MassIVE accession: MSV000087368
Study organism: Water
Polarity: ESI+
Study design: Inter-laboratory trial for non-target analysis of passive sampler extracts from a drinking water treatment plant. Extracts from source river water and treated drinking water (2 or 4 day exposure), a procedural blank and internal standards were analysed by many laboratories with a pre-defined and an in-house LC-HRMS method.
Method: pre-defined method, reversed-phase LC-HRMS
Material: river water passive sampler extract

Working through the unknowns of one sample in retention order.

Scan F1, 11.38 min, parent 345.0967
55.0552 3 C4H7+
59.0611 2
67.0549 2 C5H7+
68.9977 2 C3HO2+
69.0706 2 C5H9+
79.0547 2 C6H7+
81.0703 3 C6H9+
89.0604 2 C4H9O2+
91.0547 2 C7H7+
93.0701 1 C7H9+
95.0860 1 C7H11+
107.0855 2 C8H11+
121.0650 4 C8H9O+
129.0697 2 C10H9+
133.0859 1
135.0441 6 C8H7O2+
161.0599 4 C10H9O2+
189.0158 3
189.0538 1
201.0546 3 C12H9O3+
213.0546 2 C13H9O3+
231.0654 3 C13H11O4+
253.0491 6 C15H9O4+ (loss of C3H8O3)
269.0439 2
281.0444 3 C16H9O5+ (loss of C2H8O2)
283.0602 2 C16H11O5+ (loss of C2H6O2)
287.0544 10
288.0573 1
312.0621 9
313.0674 2
315.0501 3 C16H11O7+ (loss of C2H6)
327.1967 3
329.0648 8
330.0724 15
331.0770 2
345.0965 100 precursor
Result: Composition C18H17O7+; not identified further.

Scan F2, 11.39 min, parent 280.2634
55.0552 92 C4H7+
57.0708 39 C4H9+
67.0550 87 C5H7+
69.0707 86 C5H9+
71.0863 17 C5H11+
79.0549 21 C6H7+
81.0705 100 C6H9+
83.0862 45 C6H11+
91.0549 23 C7H7+
93.0703 23 C7H9+
95.0498 18 C6H7O+
95.0860 100 C7H11+
97.0652 15 C6H9O+
97.1018 28 C7H13+
105.0703 22 C8H9+
107.0856 19 C8H11+
109.1016 55 C8H13+
111.1172 13 C8H15+
119.0859 22 C9H11+
121.1013 22 C9H13+
123.1172 22 C9H15+
133.1014 22 C10H13+
135.1166 18 C10H15+
137.1324 13 C10H17+
147.1167 20 C11H15+
149.0233 35
149.1322 17 C11H17+
161.1326 18
163.1479 14 C12H19+
165.1640 14 C12H21+
173.0517 18
179.1792 13 C13H23+
219.0571 43
245.2262 43 C18H29+ (loss of H2O + NH3)
263.2367 60 C18H31O+ (loss of NH3)
280.2629 52 precursor
Result: Tentatively the lipid FA 18:2 amide (C18H33NO, [M+H]+).

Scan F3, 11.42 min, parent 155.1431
55.0552 39 C4H7+
57.0343 8 C3H5O+ (loss of C7H14)
57.0709 22 C4H9+ (loss of C6H10O)
58.0660 100
67.0550 10 C5H7+ (loss of C5H12O)
69.0707 45 C5H9+ (loss of C5H10O)
71.0498 5 C4H7O+ (loss of C6H12)
72.0815 14
74.0970 8
81.0706 11 C6H9+ (loss of C4H10O)
83.0862 10 C6H11+ (loss of C4H8O)
85.0655 18 C5H9O+ (loss of C5H10)
95.0860 7 C7H11+ (loss of C3H8O)
97.1016 7 C7H13+ (loss of C3H6O)
99.0811 10 C6H11O+ (loss of C4H8)
114.0915 9
114.1280 18
155.1430 23 precursor
Result: Likely formula C10H18O ([M+H]+, ion C10H19O+).
Possible structures for C10H18O [M+H]+ (probability): dec-2-enal, CCCCCCCC=CC=O: 21% | 2-methylnon-3-enal, CCCCCC=CC(C)C=O: 4% | deca-1,3-dien-3-ol, C=CC(O)=CCCCCCC: 3% | not listed: 72%

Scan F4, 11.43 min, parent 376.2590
57.0708 41 C4H9+
59.0613 2 C2H7N2+
125.0711 4 C6H9N2O+
126.0553 2 C6H8NO2+
209.1285 3 C11H17N2O2+
292.2016 2
293.1841 4
302.1857 6
376.2592 100 precursor
Result: [M+H]+ of C21H33N3O3; a weak lead is CC(C)(C)C(=O)Nc1cc(NC(=O)C(C)(C)C)cc(NC(=O)C(C)(C)C)c1 or something close to it.
Possible structures for C21H33N3O3 [M+H]+ (probability): CC(C)(C)C(=O)Nc1cc(NC(=O)C(C)(C)C)cc(NC(=O)C(C)(C)C)c1: 39% | CC(C)CC(=O)Nc1cc(NC(=O)C(C)(C)C)cc(NC(=O)C(C)(C)C)c1: 5% | N-[3,5-bis(2-methylbutanoylamino)phenyl]-2-methylbutanamide, CCC(C)C(=O)Nc1cc(NC(=O)C(C)CC)cc(NC(=O)C(C)CC)c1: 4% | not listed: 52%

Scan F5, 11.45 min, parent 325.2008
55.0188 53 C3H3O+
55.0552 10 C4H7+
57.0708 39 C4H9+
59.0500 7 C3H7O+
67.0550 19 C5H7+
69.0343 10 C4H5O+
69.0707 17 C5H9+
79.0548 15 C6H7+
81.0704 13 C6H9+
83.0499 16 C5H7O+
87.0446 11 C4H7O2+
91.0547 8 C7H7+
93.0703 21 C7H9+
95.0860 13 C7H11+
97.0654 7 C6H9O+
99.0809 7 C6H11O+
105.0704 7 C8H9+
107.0858 8 C8H11+
111.0442 18 C6H7O2+
115.0395 8 C5H7O3+
121.1013 15 C9H13+
139.1117 8 C9H15O+
167.1065 27 C10H15O2+
197.0965 7
199.1330 8 C11H19O3+
209.1164 10
225.0909 17
237.1113 11
239.1063 19
265.1226 17
265.1798 67 C16H25O3+ (loss of C2H4O2)
266.1827 11
293.1743 100
294.1783 19
307.1339 18
325.2018 52 precursor
Result: Likely formula C18H28O5 ([M+H]+, ion C18H29O5+).

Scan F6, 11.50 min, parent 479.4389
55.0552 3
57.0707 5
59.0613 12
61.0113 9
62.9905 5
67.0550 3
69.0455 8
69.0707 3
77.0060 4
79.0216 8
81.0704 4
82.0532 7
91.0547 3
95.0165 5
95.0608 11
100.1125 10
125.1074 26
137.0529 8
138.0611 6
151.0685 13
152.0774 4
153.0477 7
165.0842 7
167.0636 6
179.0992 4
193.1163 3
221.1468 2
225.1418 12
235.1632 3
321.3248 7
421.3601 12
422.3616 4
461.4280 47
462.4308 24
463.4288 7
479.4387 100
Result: By mass alone: 125.1074 C7H13N2+, 100.1125 C6H14N+, 95.0608 C5H7N2+, 91.0547 C7H7+, 81.0704 C6H9+.

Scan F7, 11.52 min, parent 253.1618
55.0551 7 C4H7+
57.0708 4 C4H9+
67.0550 7 C5H7+
69.0706 8 C5H9+
79.0548 8 C6H7+
81.0705 16 C6H9+
91.0547 8 C7H7+
93.0703 7 C7H9+
95.0859 11 C7H11+
105.0703 31 C8H9+
107.0858 7 C8H11+
109.1014 6 C8H13+
119.0857 73 C9H11+
120.0890 5
121.1012 6 C9H13+
123.1167 4 C9H15+
133.1013 6 C10H13+
147.1167 8 C11H15+
203.1794 8 C15H23+ (loss of H2OS)
253.1617 100 precursor
Result: Best ion formula, uncertain: C15H25OS+.

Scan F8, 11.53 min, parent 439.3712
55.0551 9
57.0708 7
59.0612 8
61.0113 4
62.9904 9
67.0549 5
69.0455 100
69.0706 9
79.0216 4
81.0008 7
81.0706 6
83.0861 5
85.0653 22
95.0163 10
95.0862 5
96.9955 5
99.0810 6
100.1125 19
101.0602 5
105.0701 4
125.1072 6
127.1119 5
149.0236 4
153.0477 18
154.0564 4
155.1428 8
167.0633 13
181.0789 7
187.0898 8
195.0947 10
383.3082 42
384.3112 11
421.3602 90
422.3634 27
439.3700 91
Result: By mass alone: 125.1072 C7H13N2+, 100.1125 C6H14N+, 99.0810 C6H11O+, 95.0862 C7H11+, 85.0653 C5H9O+, 83.0861 C6H11+.
